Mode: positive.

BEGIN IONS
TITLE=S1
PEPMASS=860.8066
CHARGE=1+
60.0452 14
67.0550 55 C5H7+
69.0706 27 C5H9+
71.0863 21 C5H11+
79.0549 15 C6H7+
81.0705 63 C6H9+
83.0861 21 C6H11+
93.0704 19 C7H9+
95.0860 59 C7H11+
109.1015 28 C8H13+
123.1170 14 C9H15+
242.2476 17 C15H32NO+
280.2631 34
298.2740 43 C18H36NO2+
316.2844 100
561.4877 25 C36H65O4+
562.5128 96
563.5001 24
580.5306 31 C36H70NO4+
596.5616 23 C37H74NO4+
600.5069 30
860.8047 34 C55H106NO5+ precursor
END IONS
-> Best ion formula, uncertain: C55H106NO5+. The call may need more than this one scan. Retention time: 18.1 min.

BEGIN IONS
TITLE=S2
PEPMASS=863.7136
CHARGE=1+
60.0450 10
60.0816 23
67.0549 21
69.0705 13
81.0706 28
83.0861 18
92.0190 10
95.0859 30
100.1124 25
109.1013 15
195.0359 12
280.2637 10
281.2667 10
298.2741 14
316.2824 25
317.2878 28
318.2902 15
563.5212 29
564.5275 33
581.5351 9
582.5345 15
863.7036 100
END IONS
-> Fragments with one fitting formula: 109.1013 C8H13+, 100.1124 C6H14N+, 95.0859 C7H11+, 83.0861 C6H11+, 81.0706 C6H9+, 69.0705 C5H9+, 67.0549 C5H7+, 60.0450 C2H6NO+. No formula scored well. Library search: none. Retention time: 18.1 min.

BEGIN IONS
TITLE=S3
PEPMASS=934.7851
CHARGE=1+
67.0550 60 C5H7+
69.0706 32 C5H9+
71.0862 15 C5H11+
79.0549 27 C6H7+
81.0705 67 C6H9+
83.0861 28 C6H11+
91.0547 26 C7H7+
93.0704 30 C7H9+
95.0860 68 C7H11+
97.1017 25 C7H13+
105.0701 17 C8H9+
107.0856 16 C8H11+
109.1015 32 C8H13+
119.0855 15 C9H11+
121.1015 22 C9H13+
123.1168 16 C9H15+
133.1013 15 C10H13+
195.0363 16
264.2681 14
575.5029 18
589.5187 100
934.7802 35 C60H104NO6+ precursor
END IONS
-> The ion is C60H104NO6+. Retention time: 18.1 min.

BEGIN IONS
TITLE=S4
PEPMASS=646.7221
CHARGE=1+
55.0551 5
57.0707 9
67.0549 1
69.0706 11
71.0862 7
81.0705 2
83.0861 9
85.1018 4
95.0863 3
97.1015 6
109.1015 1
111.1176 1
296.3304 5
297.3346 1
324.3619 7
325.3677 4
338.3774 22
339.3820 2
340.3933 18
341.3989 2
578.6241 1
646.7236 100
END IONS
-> Fragments with one fitting formula: 97.1015 C7H13+, 95.0863 C7H11+, 85.1018 C6H13+, 83.0861 C6H11+, 81.0705 C6H9+, 71.0862 C5H11+, 69.0706 C5H9+. No formula scored well. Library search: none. Retention time: 18.1 min.

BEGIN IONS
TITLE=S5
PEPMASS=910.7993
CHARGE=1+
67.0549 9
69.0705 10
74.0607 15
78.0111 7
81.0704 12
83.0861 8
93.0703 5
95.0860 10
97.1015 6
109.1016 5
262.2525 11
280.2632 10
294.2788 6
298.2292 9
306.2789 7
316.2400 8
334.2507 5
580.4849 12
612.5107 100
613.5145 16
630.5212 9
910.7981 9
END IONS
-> Fragments with one fitting formula: 109.1016 C8H13+, 97.1015 C7H13+, 95.0860 C7H11+, 93.0703 C7H9+, 83.0861 C6H11+, 81.0704 C6H9+, 74.0607 C3H8NO+, 69.0705 C5H9+, 67.0549 C5H7+. No formula scored well. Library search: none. Retention time: 18.2 min.

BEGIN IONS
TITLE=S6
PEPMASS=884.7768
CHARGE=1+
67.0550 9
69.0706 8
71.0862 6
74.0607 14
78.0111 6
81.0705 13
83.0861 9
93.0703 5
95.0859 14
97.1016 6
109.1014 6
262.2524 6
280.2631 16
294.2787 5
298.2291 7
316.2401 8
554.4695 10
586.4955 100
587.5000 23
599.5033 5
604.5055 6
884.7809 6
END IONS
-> Fragments with one fitting formula: 109.1014 C8H13+, 97.1016 C7H13+, 95.0859 C7H11+, 93.0703 C7H9+, 83.0861 C6H11+, 81.0705 C6H9+, 74.0607 C3H8NO+, 71.0862 C5H11+, 69.0706 C5H9+. No formula scored well. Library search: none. Retention time: 18.2 min.

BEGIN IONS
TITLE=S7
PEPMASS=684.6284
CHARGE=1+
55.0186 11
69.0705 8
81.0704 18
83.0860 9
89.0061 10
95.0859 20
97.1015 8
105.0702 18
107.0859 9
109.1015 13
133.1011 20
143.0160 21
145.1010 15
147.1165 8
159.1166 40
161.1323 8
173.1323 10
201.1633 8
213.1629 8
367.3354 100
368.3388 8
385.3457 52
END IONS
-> C45H82NO3+; most likely C45H78O3 as [M+NH4]+. No structure assigned. Retention time: 18.2 min.

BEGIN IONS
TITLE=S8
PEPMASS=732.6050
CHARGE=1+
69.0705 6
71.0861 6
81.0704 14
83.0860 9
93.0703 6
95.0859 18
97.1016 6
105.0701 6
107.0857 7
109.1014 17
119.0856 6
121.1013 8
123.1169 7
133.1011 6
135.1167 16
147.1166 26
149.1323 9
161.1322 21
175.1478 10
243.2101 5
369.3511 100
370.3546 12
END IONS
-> Fragments with one fitting formula: 135.1167 C10H15+, 133.1011 C10H13+, 123.1169 C9H15+, 121.1013 C9H13+, 119.0856 C9H11+, 109.1014 C8H13+, 107.0857 C8H11+, 105.0701 C8H9+, 97.1016 C7H13+, 95.0859 C7H11+, 93.0703 C7H9+, 83.0860 C6H11+, 81.0704 C6H9+, 71.0861 C5H11+, 69.0705 C5H9+. No formula scored well. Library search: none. Retention time: 18.2 min.

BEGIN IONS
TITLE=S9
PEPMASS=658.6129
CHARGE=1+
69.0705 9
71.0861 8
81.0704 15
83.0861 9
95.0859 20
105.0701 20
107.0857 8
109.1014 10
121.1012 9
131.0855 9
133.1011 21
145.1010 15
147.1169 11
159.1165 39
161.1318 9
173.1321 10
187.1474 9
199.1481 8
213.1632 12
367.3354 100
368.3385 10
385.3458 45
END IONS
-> The ion is C43H80NO3+. Retention time: 18.2 min.

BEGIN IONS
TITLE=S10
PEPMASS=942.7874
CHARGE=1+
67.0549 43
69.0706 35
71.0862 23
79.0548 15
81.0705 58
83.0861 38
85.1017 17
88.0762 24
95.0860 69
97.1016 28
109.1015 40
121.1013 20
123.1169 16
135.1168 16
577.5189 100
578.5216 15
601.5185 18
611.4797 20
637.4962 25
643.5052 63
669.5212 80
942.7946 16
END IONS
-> Fragments with one fitting formula: 135.1168 C10H15+, 123.1169 C9H15+, 121.1013 C9H13+, 109.1015 C8H13+, 97.1016 C7H13+, 95.0860 C7H11+, 88.0762 C4H10NO+, 85.1017 C6H13+, 83.0861 C6H11+, 81.0705 C6H9+, 79.0548 C6H7+, 71.0862 C5H11+, 69.0706 C5H9+, 67.0549 C5H7+. No formula scored well. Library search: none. Retention time: 18.2 min.

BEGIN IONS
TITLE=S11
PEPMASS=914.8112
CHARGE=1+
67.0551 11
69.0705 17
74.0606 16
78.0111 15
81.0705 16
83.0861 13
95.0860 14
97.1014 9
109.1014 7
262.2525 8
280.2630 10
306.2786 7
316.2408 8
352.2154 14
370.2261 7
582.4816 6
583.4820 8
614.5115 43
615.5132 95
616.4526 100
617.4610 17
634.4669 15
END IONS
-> Fragments with one fitting formula: 109.1014 C8H13+, 97.1014 C7H13+, 95.0860 C7H11+, 83.0861 C6H11+, 81.0705 C6H9+, 74.0606 C3H8NO+, 69.0705 C5H9+. No formula scored well. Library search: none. Retention time: 18.2 min.

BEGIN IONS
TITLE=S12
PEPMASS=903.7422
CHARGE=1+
67.0549 15 C5H7+
69.0706 8 C5H9+
79.0548 5 C6H7+
81.0705 19 C6H9+
83.0861 7 C6H11+
93.0703 6 C7H9+
95.0859 18 C7H11+
97.1017 4 C7H13+
100.1125 4
107.0857 4 C8H11+
109.1014 7 C8H13+
121.1013 5 C9H13+
123.1169 4 C9H15+
135.1167 4 C10H15+
601.5164 8 C37H70NaO4+
602.5153 5
603.5210 7
604.5272 6
605.5328 5 C42H69O2+
621.4852 5 C39H66NaO4+
623.5023 8 C39H68NaO4+
903.7402 100 C57H100NaO6+ precursor
END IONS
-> C57H100NaO6+; most likely C57H100O6 as [M+Na]+. No structure assigned. Retention time: 18.3 min.

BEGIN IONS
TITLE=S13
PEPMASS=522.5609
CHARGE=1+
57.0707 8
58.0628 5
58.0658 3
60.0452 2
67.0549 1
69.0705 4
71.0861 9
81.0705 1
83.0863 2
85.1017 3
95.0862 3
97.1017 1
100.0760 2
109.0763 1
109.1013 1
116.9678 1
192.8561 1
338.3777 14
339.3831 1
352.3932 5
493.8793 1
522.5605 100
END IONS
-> Fragments with one fitting formula: 109.1013 C8H13+, 109.0763 C6H9N2+, 100.0760 C5H10NO+, 97.1017 C7H13+, 95.0862 C7H11+, 85.1017 C6H13+, 83.0863 C6H11+, 81.0705 C6H9+, 71.0861 C5H11+, 69.0705 C5H9+, 67.0549 C5H7+, 58.0658 C3H8N+. No formula scored well. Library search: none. Retention time: 18.3 min.

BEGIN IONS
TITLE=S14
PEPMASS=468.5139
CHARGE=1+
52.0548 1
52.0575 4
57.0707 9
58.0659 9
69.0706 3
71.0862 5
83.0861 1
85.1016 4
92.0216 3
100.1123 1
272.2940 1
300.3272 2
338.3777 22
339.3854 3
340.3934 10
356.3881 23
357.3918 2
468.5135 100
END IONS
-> C31H66NO+; most likely C31H66NO as [M]+. No structure assigned. Retention time: 18.3 min.

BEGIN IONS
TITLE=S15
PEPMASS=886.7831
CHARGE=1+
67.0549 55 C5H7+
69.0705 25 C5H9+
71.0862 16 C5H11+
74.0606 20
79.0548 18 C6H7+
81.0704 76 C6H9+
83.0861 29 C6H11+
93.0703 21 C7H9+
95.0859 70 C7H11+
97.1015 20 C7H13+
107.0857 13 C8H11+
109.1014 39 C8H13+
121.1013 14 C9H13+
123.1168 17 C9H15+
135.1168 12 C10H15+
586.4947 14
587.5000 33
588.4946 35
589.5181 100
590.5214 13
599.5026 52
601.5175 11
END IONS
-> The ion is C56H104NO6+. Class: Glycerolipids. Retention time: 18.3 min.

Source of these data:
Species: Homo sapiens
Instrument: Q-Exactive MS
Study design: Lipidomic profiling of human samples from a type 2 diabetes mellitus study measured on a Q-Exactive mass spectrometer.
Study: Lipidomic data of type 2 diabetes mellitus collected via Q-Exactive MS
Tags: metabolomics
